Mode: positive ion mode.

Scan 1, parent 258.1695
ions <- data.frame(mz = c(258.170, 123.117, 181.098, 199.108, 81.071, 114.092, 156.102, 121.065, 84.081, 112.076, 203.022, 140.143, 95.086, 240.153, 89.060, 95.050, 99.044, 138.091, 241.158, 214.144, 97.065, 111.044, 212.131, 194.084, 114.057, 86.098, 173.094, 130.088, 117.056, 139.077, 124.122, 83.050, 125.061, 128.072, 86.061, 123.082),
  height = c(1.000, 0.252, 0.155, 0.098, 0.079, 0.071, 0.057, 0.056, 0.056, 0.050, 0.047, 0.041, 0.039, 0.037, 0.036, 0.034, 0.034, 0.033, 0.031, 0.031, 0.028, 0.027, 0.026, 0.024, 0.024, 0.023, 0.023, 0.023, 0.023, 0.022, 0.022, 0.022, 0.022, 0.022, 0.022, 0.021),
  annotation = c("precursor", "C9H15+", NA, NA, "C6H9+", "C6H12NO+", "C8H14NO2+", "C8H9O+", "C5H10N+", "C6H10NO+", NA, "C9H18N+", "C7H11+", NA, "C4H9O2+", "C6H7O+", "C5H7O2+", "C8H12NO+", NA, "C11H20NO3+ (loss of C2H4O)", "C6H9O+", "C6H7O2+", NA, NA, NA, NA, NA, NA, NA, NA, NA, NA, NA, NA, NA, NA))
Annotation: Ion formula probably C13H24NO4+. A better scan would help confirm this. Estimated probability 0.74. tR 50 s.

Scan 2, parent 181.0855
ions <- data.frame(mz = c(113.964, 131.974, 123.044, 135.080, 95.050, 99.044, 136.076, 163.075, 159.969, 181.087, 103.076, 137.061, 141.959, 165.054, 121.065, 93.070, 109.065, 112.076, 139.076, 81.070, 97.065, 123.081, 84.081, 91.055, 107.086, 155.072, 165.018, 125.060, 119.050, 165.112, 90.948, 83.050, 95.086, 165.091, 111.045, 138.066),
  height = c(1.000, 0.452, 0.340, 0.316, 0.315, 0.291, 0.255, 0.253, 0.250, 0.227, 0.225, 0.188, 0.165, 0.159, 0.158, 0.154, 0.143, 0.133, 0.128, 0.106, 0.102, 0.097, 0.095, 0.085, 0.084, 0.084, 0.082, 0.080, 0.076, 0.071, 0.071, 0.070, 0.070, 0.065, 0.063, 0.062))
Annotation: Ion formula probably C10H13O3+. tR 49 s.

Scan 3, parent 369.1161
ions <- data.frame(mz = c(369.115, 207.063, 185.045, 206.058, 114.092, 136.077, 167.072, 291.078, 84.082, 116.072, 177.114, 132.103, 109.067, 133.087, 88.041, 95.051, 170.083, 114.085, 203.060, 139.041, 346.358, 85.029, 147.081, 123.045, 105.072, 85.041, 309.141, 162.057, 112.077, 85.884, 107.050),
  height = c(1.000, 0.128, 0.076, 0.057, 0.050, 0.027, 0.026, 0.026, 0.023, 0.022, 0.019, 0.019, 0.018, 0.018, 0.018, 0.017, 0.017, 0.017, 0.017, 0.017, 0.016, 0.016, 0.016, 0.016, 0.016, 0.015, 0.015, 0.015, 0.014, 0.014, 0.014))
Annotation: Mass differences fit C6H10O5 to 207.063. Low-mass fragments fit 107.050 C7H7O+. No formula scored well. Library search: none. tR 47 s.

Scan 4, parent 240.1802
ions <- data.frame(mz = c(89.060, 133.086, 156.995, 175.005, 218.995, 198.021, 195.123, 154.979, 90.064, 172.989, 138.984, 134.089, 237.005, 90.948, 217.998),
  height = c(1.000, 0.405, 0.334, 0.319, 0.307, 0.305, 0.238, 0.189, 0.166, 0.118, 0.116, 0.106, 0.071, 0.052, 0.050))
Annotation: The ion is C10H26NO5+. A better scan would help confirm this. Much of the strong signal is not assigned to this ion. tR 50 s.

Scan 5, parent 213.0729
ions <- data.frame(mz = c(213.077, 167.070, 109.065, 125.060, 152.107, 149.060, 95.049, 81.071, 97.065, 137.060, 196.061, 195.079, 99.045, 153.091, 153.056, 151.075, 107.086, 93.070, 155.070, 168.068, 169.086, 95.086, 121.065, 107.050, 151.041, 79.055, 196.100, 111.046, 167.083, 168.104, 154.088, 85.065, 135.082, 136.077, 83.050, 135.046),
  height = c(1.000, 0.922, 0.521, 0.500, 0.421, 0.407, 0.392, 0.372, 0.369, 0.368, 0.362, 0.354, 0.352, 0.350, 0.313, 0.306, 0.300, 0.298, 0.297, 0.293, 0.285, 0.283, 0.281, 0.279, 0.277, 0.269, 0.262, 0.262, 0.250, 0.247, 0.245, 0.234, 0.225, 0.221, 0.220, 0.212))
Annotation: Low-mass fragments fit 99.045 C5H7O2+, 97.065 C6H9O+, 85.065 C5H9O+, 81.071 C6H9+. No formula scored well. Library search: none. tR 49 s.

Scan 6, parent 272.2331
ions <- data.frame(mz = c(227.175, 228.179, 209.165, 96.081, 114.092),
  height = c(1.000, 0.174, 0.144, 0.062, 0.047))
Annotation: Mass differences fit C2H7N to 227.175. Tentative formulas, best first: C14H30N3O2+ 0.63. Top candidate: [M+H]+ of C14H29N3O2. If C14H30N3O2+: fragments: 227.175 C12H23N2O2+, 209.165 C12H21N2O+, 114.092 C6H12NO+, 96.081 C6H10N+. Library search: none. tR 52 s.

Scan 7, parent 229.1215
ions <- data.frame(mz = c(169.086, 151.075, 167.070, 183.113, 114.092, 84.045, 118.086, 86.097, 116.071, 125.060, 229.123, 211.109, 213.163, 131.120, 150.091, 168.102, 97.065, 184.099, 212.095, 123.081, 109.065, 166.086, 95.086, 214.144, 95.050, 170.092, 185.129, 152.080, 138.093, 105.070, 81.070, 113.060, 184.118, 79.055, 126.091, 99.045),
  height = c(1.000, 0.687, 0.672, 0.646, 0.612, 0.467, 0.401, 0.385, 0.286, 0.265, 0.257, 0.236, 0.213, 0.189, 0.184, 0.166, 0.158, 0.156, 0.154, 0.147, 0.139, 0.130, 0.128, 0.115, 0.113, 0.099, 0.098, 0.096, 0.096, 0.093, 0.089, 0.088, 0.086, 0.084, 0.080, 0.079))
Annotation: Mass differences fit NH3 to 212.095, CH3NO to 184.099, C6H6 to 151.075. Low-mass fragments fit 125.060 C7H9O2+, 123.081 C8H11O+, 113.060 C6H9O2+, 109.065 C7H9O+, 105.070 C8H9+, 99.045 C5H7O2+, 97.065 C6H9O+, 95.086 C7H11+, 95.050 C6H7O+, 86.097 C5H12N+, 81.070 C6H9+, 79.055 C6H7+. No formula scored well. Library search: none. tR 47 s.

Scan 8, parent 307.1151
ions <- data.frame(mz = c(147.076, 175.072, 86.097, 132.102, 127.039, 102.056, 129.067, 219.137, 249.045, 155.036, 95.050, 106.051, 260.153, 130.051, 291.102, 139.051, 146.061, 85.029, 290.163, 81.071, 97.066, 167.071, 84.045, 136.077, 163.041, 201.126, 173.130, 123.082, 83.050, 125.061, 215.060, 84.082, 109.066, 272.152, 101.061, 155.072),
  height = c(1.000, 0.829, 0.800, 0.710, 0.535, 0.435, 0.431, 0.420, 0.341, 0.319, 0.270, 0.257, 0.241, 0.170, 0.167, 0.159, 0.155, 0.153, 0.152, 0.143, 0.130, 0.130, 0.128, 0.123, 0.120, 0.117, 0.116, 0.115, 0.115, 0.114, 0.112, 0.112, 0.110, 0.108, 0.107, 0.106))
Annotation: Low-mass fragments fit 147.076 C5H11N2O3+, 132.102 C6H14NO2+, 130.051 C5H8NO3+, 127.039 C6H7O3+, 86.097 C5H12N+. No formula scored well. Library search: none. tR 46 s.

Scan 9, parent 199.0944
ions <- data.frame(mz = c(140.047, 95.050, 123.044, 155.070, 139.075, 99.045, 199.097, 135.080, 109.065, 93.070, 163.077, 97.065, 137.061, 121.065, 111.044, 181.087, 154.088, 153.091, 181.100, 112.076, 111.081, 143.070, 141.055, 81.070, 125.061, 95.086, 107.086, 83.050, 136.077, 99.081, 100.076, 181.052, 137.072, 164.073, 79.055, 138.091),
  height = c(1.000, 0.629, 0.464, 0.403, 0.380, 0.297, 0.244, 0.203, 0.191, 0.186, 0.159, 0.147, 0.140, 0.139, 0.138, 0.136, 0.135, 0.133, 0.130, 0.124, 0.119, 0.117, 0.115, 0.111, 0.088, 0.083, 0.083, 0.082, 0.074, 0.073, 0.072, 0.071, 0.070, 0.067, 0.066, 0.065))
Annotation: Low-mass fragments fit 155.070 C8H11O3+, 143.070 C7H11O3+, 141.055 C7H9O3+, 123.044 C7H7O2+, 99.081 C6H11O+. No formula scored well. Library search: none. tR 50 s.

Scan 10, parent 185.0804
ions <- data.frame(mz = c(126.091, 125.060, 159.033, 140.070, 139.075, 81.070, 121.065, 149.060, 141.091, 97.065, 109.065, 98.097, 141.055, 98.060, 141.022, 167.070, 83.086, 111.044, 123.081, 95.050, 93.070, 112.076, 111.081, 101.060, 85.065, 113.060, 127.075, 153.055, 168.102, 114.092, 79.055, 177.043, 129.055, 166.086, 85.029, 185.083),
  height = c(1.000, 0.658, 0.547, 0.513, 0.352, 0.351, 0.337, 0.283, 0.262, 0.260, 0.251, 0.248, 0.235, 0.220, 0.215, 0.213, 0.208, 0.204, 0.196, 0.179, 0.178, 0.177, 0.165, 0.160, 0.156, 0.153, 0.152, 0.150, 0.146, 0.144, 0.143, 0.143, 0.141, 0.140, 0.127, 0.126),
  annotation = c(NA, "C7H9O2+ (loss of C2H4O2)", NA, NA, "C8H11O2+ (loss of CH2O2)", "C6H9+", "C8H9O+ (loss of CH2O2 + H2O)", "C9H9O2+ (loss of 2 H2O)", "C8H13O2+ (loss of CO2)", "C6H9O+ (loss of C3H4O3)", "C7H9O+ (loss of C2H4O3)", NA, "C7H9O3+ (loss of C2H4O)", NA, NA, "C9H11O3+ (loss of H2O)", "C6H11+", "C6H7O2+ (loss of C3H6O2)", "C8H11O+ (loss of CH2O3)", "C6H7O+ (loss of C3H6O3)", "C7H9+ (loss of C2H4O4)", NA, "C7H11O+ (loss of C2H2O3)", "C5H9O2+ (loss of C4H4O2)", "C5H9O+", "C6H9O2+ (loss of C3H4O2)", "C7H11O2+ (loss of C2H2O2)", "C8H9O3+ (loss of CH4O)", NA, NA, "C6H7+", NA, "C6H9O3+ (loss of C3H4O)", NA, "C4H5O2+", "precursor"))
Annotation: The ion is C9H13O4+. Estimated probability 0.99. tR 51 s.

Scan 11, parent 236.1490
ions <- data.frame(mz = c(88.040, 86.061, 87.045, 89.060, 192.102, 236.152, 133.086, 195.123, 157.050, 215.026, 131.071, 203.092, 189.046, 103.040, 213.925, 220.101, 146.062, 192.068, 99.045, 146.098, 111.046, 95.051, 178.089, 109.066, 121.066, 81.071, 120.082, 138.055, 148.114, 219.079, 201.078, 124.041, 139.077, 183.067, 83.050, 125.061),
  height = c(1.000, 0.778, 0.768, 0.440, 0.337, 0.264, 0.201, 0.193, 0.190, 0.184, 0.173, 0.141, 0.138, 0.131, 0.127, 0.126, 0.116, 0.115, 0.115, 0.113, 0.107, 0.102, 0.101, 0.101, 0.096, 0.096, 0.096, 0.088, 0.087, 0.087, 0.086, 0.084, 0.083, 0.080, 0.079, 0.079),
  annotation = c("C3H6NO2+", "C4H8NO+", "C4H7O2+", "C4H9O2+", NA, "precursor", NA, "C8H19O5+ (loss of C2H3N)", NA, NA, "C6H11O3+", NA, NA, NA, NA, NA, NA, NA, NA, NA, NA, NA, NA, NA, NA, NA, NA, "C7H8NO2+ (loss of C3H14O3)", NA, NA, NA, NA, NA, NA, NA, "C7H9O2+"))
Annotation: Ion C10H22NO5+, likely [M+H]+ of C10H21NO5; structure open. Estimated probability 0.88. tR 47 s.

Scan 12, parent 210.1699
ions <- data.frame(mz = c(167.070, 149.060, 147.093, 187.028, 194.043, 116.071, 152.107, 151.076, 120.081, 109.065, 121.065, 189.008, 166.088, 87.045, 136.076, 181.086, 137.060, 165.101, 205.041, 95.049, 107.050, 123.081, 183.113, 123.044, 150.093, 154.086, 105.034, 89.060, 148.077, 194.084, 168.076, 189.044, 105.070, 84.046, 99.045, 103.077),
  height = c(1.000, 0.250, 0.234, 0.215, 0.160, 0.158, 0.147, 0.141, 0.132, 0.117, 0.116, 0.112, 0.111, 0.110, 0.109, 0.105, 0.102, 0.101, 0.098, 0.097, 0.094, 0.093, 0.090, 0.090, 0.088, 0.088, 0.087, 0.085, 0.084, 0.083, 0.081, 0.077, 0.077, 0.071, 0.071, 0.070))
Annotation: No formula scored well. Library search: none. tR 49 s.

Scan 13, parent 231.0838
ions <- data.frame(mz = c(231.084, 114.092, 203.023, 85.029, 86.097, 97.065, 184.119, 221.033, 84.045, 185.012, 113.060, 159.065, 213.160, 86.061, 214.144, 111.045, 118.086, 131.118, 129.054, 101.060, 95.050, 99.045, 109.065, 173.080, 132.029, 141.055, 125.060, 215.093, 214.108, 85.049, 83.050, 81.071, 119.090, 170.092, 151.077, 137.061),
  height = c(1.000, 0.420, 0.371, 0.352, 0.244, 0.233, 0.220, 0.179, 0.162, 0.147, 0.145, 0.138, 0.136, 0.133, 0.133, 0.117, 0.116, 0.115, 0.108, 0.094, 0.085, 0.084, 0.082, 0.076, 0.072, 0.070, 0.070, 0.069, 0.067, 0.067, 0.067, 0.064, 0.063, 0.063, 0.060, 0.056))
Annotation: Low-mass fragments fit 159.065 C7H11O4+, 101.060 C5H9O2+, 95.050 C6H7O+, 81.071 C6H9+. No formula scored well. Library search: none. tR 52 s.

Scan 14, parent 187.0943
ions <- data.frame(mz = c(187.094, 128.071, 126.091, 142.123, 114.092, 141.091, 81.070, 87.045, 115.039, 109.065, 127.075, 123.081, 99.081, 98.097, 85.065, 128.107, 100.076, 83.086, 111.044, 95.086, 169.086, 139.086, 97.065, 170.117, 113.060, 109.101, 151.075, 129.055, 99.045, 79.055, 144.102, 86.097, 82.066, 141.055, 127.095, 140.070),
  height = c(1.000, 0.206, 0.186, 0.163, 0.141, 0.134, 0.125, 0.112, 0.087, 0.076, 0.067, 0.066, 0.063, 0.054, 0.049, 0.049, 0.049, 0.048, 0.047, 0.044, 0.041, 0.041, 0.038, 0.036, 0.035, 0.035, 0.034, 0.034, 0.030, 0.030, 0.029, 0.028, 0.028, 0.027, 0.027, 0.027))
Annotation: Low-mass fragments fit 141.055 C7H9O3+, 129.055 C6H9O3+, 128.071 C6H10NO2+, 115.039 C5H7O3+, 114.092 C6H12NO+, 113.060 C6H9O2+, 111.044 C6H7O2+, 82.066 C5H8N+. No formula scored well. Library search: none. tR 47 s.

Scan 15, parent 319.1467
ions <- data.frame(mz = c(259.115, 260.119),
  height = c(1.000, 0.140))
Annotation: Tentative formulas, best first: C17H23N2O2S+ 0.13. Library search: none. tR 51 s.

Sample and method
Listed for the study as a whole: Homo sapiens, environmental samples
MS platform: Orbitrap (Q-Exactive)
Study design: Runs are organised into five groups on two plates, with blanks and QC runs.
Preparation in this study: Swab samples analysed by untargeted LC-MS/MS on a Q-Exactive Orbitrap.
Material: swab
